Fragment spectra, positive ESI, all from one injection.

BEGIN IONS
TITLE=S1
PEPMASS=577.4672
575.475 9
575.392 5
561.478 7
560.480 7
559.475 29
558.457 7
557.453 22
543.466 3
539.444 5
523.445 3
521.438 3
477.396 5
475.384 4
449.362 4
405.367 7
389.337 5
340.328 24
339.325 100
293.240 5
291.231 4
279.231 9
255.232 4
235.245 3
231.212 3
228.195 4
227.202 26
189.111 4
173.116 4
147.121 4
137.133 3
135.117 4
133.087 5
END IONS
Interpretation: Best ion formula, uncertain: C32H65O8+. A better scan would help confirm this. Retention time: 519 s.

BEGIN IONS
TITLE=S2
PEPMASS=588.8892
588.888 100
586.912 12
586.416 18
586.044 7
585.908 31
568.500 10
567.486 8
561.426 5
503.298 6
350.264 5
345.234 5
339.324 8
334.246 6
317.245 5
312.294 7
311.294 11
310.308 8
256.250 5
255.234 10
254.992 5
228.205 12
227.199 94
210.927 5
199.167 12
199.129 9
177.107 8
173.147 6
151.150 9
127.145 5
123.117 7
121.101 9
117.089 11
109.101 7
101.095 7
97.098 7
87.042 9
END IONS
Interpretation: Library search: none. No confident formula. By mass alone: 123.117 C9H15+, 121.101 C9H13+, 109.101 C8H13+. Retention time: 519 s.

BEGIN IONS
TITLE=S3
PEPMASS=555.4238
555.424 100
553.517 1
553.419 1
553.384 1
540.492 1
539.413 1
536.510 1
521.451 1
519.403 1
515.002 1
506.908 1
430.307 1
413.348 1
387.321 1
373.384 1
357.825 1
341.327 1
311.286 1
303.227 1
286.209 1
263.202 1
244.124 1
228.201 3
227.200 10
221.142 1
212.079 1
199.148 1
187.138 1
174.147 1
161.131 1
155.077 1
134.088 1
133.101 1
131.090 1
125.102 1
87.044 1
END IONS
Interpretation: The ion is C30H60NaO7+. A better scan would help confirm this. Retention time: 520 s.

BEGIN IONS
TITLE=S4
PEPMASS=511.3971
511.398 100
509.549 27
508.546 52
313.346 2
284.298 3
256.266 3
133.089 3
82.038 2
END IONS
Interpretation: Best ion formula, uncertain: C28H56NaO6+. A better scan would help confirm this. Retention time: 521 s.

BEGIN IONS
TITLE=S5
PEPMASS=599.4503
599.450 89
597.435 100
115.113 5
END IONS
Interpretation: Best ion formula, uncertain: C32H64NaO8+. This ion alone may not settle the call. Retention time: 522 s.

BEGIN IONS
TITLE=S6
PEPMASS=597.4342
597.434 100 C32H62NaO8+ precursor
595.501 1
594.487 1
577.474 1
340.327 1
339.326 2 C22H43O2+
311.296 1 C20H39O2+
173.153 1 C10H21O2+
117.091 1 C6H13O2+
115.110 1
END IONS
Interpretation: Best ion formula, uncertain: C32H62NaO8+. This ion alone may not settle the call. (p = 0.77). Retention time: 522 s.

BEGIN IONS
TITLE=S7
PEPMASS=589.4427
587.424 4
575.463 3
571.463 5
558.012 4
349.247 4
310.314 6
309.239 3
291.211 4 C22H27+
283.265 4
255.230 4 C16H31O2+
233.172 7
231.194 7 C13H27O3+
228.203 7
227.201 65 C14H27O2+
200.177 6
199.168 100 C12H23O2+
176.131 4
175.133 13 C9H19O3+
173.153 18 C10H21O2+
171.140 3
133.085 6
117.091 41 C6H13O2+
115.112 23 C7H15O+
86.064 4
END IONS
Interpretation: Best ion formula, uncertain: C36H61O6+. A better scan would help confirm this. (p = 0.72). Retention time: 522 s.

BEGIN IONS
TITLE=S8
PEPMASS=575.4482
573.446 4
561.489 4
560.464 7
559.473 18
558.469 5
557.458 11
541.458 3
477.390 3
403.361 3
340.328 4
339.324 18 C22H43O2+
311.296 8 C20H39O2+
279.232 5 C18H31O2+
255.231 6 C16H31O2+
228.203 14
227.201 100 C14H27O2+
200.173 10
199.169 74 C12H23O2+
171.139 5
145.100 3
117.091 3
117.052 6
97.102 3
87.044 4
81.070 3
END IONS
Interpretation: Tentatively CCCCCCCCCCCC(=O)OCCOCCOCCOCCOCCOC(=O)CCCCCCCCC or a related isomer (C32H62O8, [M+H]+). (p = 0.67). Retention time: 523 s.
Candidates for C32H62O8 [M+H]+, with the chance of each: CCCCCCCCCCCC(=O)OCCOCCOCCOCCOCCOC(=O)CCCCCCCCC, p=67% | not listed, p=33%

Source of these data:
Organism or sample type: Homo sapiens
Mass spectrometer: maXis
Study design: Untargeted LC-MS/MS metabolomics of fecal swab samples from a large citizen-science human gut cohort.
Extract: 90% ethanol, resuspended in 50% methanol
Material: feces
Data set: AmericanGut3K dataset
